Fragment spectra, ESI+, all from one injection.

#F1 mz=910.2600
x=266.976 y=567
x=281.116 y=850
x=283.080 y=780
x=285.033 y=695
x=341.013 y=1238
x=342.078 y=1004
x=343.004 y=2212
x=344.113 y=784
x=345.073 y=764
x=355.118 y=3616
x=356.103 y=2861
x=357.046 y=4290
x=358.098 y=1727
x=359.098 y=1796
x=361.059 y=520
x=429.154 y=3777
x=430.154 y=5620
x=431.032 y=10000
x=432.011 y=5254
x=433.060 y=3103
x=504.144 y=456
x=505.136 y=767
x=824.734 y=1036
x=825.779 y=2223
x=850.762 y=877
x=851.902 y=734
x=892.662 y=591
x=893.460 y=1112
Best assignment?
Best ion formula, uncertain: C40H48NO23+. Eluted at 1450 s.
Annotated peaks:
m/z 283.080 C13H15O7+
m/z 341.013 C13H9O11+
m/z 344.113 C18H18NO6+
m/z 355.118 C20H19O6+
m/z 356.103 C23H16O4+•
m/z 357.046 C14H13O11+
m/z 358.098 C11H20NO12+
m/z 359.098 C15H19O10+
m/z 429.154 C23H25O8+
m/z 432.011 C7H14NO20+
m/z 433.060 C16H17O14+

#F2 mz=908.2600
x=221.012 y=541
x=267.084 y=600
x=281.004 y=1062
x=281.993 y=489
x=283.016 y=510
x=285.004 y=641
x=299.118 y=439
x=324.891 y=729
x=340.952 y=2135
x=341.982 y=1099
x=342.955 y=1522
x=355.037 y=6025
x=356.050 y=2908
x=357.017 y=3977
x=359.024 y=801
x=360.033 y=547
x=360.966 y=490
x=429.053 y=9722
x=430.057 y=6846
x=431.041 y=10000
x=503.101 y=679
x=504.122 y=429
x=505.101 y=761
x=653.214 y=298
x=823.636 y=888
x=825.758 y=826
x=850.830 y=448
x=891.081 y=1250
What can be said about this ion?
Likely siloxane background ion. This scan alone may not settle the call. Eluted at 1449 s.

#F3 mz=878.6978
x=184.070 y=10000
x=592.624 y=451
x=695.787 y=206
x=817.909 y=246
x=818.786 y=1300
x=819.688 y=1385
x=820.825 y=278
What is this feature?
Best ion formula, uncertain: C52H97NO7P+. Eluted at 1447 s.

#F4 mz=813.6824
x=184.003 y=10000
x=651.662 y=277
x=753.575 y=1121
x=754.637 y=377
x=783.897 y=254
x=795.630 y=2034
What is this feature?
Best ion formula, uncertain: C47H94N2O6P+. This scan alone may not settle the call. Eluted at 1430 s.

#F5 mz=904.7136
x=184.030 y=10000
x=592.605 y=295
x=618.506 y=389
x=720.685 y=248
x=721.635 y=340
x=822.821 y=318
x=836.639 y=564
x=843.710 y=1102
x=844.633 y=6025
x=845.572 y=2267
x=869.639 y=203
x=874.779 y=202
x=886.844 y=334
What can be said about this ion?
Probably PC O-46:6, C54H98NO7P, as [M+H]+. This scan alone may not settle the call. Eluted at 1445 s.
Annotated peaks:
m/z 844.633 C51H89O7P+•

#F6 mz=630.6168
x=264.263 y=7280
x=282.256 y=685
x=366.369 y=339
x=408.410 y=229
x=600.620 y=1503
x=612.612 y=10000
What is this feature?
Best ion formula, uncertain: C42H80NO2+. Eluted at 1465 s.

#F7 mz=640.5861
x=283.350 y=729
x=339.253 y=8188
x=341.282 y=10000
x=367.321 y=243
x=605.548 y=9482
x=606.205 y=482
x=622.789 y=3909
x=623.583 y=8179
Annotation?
Ion formula C39H78NO5+; adduct and structure open. Eluted at 1459 s.

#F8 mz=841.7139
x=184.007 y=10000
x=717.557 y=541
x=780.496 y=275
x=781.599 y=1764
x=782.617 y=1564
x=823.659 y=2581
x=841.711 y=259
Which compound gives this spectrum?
Likely formula C49H97N2O6P ([M+H]+, ion C49H98N2O6P+). This scan alone may not settle the call. Eluted at 1454 s.

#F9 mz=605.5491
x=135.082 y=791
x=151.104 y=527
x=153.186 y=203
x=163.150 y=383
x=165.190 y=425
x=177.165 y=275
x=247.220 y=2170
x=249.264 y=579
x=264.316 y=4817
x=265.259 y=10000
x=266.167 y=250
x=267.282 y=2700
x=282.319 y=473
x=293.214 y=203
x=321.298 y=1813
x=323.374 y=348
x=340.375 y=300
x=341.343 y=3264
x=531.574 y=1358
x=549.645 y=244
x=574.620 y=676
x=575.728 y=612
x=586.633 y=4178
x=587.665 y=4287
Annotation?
Best ion formula, uncertain: C39H73O4+. This scan alone may not settle the call. Much of the strong signal is not assigned to this ion. Eluted at 1459 s.

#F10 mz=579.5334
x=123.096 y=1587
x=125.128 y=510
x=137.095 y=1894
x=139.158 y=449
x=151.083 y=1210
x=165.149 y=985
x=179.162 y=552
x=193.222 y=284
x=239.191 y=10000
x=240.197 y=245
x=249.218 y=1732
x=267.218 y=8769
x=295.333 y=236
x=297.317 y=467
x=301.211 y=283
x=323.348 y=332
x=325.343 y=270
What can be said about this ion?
Ion formula C37H71O4+; adduct and structure open. This scan alone may not settle the call. Eluted at 1452 s.

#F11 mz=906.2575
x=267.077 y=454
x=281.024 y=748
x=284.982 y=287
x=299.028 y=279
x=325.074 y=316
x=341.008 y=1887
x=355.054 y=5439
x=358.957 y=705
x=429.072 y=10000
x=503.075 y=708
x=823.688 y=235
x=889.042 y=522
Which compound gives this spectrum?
Likely siloxane background ion. This scan alone may not settle the call. Eluted at 1448 s.

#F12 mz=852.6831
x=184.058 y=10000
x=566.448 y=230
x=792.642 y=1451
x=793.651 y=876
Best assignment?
Best ion formula, uncertain: C50H95NO7P+. This scan alone may not settle the call. Eluted at 1443 s.

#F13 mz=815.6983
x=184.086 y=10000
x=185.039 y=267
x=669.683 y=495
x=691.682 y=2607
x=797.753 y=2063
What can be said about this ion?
A weak lead: SM 42:1;O2, C47H96N2O6P, [M]+. Eluted at 1443 s.

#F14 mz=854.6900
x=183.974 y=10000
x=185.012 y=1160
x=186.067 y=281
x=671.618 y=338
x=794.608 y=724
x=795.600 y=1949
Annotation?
Best ion formula, uncertain: C50H95NO7P+. What was isolated is the M+2 isotope of that ion. Eluted at 1445 s.

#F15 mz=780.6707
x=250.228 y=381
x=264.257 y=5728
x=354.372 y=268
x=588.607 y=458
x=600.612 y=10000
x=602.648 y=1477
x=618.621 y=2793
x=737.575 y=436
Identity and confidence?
Best ion formula, uncertain: C47H90NO7+. Another ion of the same compound would help confirm this. Eluted at 1440 s.

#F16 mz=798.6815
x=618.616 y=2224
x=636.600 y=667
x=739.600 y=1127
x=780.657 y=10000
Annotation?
Ion formula C47H92NO8+; adduct and structure open. This scan alone may not settle the call. Much of the strong signal is not assigned to this ion. Eluted at 1441 s.

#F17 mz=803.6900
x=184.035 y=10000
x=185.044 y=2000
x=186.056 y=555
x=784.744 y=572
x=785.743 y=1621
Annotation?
Best ion formula, uncertain: C46H94N2O6P+. What was isolated is the M+2 isotope of that ion. Eluted at 1438 s.

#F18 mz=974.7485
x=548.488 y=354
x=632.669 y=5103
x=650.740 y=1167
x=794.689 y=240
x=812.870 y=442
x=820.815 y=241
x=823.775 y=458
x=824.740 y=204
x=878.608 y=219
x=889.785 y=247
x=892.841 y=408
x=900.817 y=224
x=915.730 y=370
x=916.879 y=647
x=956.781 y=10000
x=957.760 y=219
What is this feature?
Best ion formula, uncertain: C54H104NO13+. This scan alone may not settle the call. Much of the strong signal is not assigned to this ion. Eluted at 1443 s.

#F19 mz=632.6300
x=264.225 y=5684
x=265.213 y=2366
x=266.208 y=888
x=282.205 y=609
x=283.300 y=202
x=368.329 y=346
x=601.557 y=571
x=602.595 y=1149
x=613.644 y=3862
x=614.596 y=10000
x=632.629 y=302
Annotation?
Ion formula C42H82NO2+; adduct and structure open. This scan alone may not settle the call. Much of the strong signal is not assigned to this ion. Eluted at 1467 s.

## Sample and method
Acquired on: LTQ Velos ETD
Sample metadata: run type: pooled QC; method: LC-MS/MS lipidomics positive mode
Study: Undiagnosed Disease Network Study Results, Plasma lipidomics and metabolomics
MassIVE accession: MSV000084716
